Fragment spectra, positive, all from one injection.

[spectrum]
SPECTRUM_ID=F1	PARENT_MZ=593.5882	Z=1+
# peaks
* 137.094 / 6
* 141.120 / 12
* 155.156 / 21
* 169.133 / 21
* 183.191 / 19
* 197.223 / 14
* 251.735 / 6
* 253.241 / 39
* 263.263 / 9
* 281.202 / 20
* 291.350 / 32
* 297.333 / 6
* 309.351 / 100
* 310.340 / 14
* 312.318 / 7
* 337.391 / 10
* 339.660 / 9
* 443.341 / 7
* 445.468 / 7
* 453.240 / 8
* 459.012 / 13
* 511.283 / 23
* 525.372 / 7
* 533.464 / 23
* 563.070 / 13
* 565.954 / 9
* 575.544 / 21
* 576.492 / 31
Ion formula probably C39H77O3+. Some main peaks are unassigned, so the spectrum may be mixed. Eluted at 30.0 min.

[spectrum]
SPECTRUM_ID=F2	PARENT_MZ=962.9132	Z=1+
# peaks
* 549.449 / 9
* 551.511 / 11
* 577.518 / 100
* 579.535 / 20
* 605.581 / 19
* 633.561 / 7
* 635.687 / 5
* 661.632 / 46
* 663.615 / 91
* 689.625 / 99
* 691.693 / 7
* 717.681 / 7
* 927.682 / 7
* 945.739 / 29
The ion is C61H120NO6+. This scan alone may not settle the call. Eluted at 30.0 min.

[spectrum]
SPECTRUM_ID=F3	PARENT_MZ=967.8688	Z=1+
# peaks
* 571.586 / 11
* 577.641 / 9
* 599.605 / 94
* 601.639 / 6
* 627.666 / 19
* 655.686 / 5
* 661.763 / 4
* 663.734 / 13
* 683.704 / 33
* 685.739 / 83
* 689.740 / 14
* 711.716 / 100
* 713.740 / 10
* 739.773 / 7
Ion formula probably C61H116NaO6+. Another ion of the same compound would help confirm this. Eluted at 30.1 min.

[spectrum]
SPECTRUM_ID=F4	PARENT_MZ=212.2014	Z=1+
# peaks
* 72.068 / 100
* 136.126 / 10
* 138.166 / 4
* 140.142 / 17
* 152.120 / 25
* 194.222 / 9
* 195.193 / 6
Ion formula probably C13H26NO+. Some main peaks are unassigned, so the spectrum may be mixed. Eluted at 30.1 min.

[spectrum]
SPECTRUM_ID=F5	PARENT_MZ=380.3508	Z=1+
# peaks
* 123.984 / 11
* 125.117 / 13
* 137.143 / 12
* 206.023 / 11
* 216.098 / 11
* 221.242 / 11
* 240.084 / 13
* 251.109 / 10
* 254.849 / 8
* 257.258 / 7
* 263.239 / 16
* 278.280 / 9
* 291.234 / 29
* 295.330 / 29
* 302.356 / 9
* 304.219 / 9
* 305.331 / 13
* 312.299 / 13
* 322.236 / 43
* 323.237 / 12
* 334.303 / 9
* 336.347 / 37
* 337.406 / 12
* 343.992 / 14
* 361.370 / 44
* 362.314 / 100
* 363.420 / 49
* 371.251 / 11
Ion formula probably C22H47NNaO2+. Another ion of the same compound would help confirm this. Eluted at 30.2 min.

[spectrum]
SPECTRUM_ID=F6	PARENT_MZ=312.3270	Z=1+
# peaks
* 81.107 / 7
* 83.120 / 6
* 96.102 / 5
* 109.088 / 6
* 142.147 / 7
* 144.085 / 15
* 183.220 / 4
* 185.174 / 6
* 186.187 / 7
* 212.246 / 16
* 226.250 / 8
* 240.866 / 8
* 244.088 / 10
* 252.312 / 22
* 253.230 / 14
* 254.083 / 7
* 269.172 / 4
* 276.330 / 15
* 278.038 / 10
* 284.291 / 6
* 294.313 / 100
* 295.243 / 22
Ion formula probably C20H42NO+. This scan alone may not settle the call. Some main peaks are unassigned, so the spectrum may be mixed. Eluted at 30.2 min.

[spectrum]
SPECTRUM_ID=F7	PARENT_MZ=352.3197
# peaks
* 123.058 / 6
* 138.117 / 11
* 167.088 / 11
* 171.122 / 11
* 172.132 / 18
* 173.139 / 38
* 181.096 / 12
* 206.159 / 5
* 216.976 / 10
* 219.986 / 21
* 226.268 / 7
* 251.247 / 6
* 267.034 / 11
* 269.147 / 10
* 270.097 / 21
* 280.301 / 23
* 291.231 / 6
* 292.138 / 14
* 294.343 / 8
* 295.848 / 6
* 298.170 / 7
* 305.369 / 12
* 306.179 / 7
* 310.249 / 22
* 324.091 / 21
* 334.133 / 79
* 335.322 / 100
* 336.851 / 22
Ion formula probably C20H43NNaO2+. Another ion of the same compound would help confirm this. Some main peaks are unassigned, so the spectrum may be mixed. Eluted at 30.3 min.

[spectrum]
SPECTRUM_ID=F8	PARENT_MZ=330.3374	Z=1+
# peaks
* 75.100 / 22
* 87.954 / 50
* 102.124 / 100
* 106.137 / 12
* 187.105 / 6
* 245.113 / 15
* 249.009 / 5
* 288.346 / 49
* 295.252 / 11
Ion formula probably C20H44NO2+. Some main peaks are unassigned, so the spectrum may be mixed. Eluted at 30.4 min.

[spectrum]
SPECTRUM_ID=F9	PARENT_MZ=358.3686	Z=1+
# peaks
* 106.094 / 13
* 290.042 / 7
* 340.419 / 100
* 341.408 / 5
Ion formula probably C22H48NO2+. Eluted at 30.4 min.

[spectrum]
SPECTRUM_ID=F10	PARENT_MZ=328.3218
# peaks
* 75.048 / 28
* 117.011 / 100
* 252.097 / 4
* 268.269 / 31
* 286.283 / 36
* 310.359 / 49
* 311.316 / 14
The ion is C20H42NO2+. Some main peaks are unassigned, so the spectrum may be mixed. Eluted at 30.5 min.

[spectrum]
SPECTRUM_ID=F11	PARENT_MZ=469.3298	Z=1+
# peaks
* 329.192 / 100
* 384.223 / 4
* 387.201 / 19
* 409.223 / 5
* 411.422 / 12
Ion formula probably C28H46NaO4+. This scan alone may not settle the call. Some main peaks are unassigned, so the spectrum may be mixed. Eluted at 30.6 min.

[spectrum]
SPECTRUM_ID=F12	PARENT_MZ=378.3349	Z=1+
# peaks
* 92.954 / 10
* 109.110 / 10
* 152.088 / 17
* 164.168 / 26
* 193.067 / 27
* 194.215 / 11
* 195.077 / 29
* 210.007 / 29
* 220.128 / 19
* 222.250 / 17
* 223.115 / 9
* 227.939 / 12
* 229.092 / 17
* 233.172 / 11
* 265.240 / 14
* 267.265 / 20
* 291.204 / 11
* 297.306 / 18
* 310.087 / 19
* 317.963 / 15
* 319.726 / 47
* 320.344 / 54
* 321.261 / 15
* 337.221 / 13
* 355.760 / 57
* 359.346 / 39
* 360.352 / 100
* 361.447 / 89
Ion formula probably C22H45NNaO2+. Another ion of the same compound would help confirm this. Some main peaks are unassigned, so the spectrum may be mixed. Eluted at 30.6 min.

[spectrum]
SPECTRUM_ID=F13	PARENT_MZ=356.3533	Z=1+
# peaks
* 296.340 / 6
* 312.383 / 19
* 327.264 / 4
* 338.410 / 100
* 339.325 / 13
The ion is C22H46NO2+. Some main peaks are unassigned, so the spectrum may be mixed. Eluted at 30.6 min.

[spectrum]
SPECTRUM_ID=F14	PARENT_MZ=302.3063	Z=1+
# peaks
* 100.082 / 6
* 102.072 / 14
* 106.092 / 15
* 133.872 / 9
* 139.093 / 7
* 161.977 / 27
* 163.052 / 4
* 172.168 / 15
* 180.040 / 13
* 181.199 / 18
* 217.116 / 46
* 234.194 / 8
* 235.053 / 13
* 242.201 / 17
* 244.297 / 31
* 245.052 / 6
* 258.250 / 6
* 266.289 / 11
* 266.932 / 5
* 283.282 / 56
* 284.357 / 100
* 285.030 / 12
Ion formula probably C18H40NO2+. Some main peaks are unassigned, so the spectrum may be mixed. Eluted at 30.6 min.

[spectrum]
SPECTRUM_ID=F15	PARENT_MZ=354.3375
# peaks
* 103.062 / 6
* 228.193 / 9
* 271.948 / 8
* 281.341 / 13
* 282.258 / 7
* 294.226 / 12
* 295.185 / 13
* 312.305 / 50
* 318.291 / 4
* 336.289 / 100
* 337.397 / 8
Ion formula probably C22H44NO2+. Some main peaks are unassigned, so the spectrum may be mixed. Eluted at 30.7 min.

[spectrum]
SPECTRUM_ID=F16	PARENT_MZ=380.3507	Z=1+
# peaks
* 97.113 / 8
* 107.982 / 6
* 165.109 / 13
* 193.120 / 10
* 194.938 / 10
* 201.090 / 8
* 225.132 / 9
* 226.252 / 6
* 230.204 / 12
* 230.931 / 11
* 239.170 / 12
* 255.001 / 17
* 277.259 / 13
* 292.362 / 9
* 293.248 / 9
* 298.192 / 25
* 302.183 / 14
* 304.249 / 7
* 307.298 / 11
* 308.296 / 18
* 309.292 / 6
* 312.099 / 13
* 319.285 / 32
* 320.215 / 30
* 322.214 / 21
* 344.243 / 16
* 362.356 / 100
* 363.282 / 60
Ion formula probably C22H47NNaO2+. Another ion of the same compound would help confirm this. Some main peaks are unassigned, so the spectrum may be mixed. Eluted at 30.7 min.

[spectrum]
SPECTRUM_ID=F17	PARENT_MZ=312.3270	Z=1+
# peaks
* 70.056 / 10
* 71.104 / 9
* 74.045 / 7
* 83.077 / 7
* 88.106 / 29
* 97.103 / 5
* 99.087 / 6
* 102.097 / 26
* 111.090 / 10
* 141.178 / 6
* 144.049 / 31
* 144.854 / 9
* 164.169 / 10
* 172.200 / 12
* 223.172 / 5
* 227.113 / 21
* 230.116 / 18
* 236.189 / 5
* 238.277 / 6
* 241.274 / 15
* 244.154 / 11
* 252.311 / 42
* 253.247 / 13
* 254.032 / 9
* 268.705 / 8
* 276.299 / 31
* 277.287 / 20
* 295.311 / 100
Ion formula probably C20H42NO+. This scan alone may not settle the call. Some main peaks are unassigned, so the spectrum may be mixed. Eluted at 30.8 min.

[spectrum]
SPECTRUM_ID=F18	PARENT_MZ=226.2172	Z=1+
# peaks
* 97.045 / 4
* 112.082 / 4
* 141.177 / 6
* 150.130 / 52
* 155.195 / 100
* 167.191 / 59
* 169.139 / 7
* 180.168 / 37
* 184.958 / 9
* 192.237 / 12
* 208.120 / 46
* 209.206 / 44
Ion formula probably C14H28NO+. This scan alone may not settle the call. Some main peaks are unassigned, so the spectrum may be mixed. Eluted at 30.9 min.

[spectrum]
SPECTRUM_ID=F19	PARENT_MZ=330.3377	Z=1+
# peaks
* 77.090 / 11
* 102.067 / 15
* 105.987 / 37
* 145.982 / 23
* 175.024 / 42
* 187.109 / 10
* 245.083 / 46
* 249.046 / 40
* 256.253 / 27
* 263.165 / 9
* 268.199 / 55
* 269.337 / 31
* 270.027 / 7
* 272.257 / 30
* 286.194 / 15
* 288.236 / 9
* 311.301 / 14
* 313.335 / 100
The ion is C20H44NO2+. Some main peaks are unassigned, so the spectrum may be mixed. Eluted at 31.0 min.

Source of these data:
Source: Homo sapiens
MS platform: LTQ Orbitrap Velos
Material: cells
Time: 48 h
Treatment: viral protein ORF3a plasmid
Strain: HEK293T
Study: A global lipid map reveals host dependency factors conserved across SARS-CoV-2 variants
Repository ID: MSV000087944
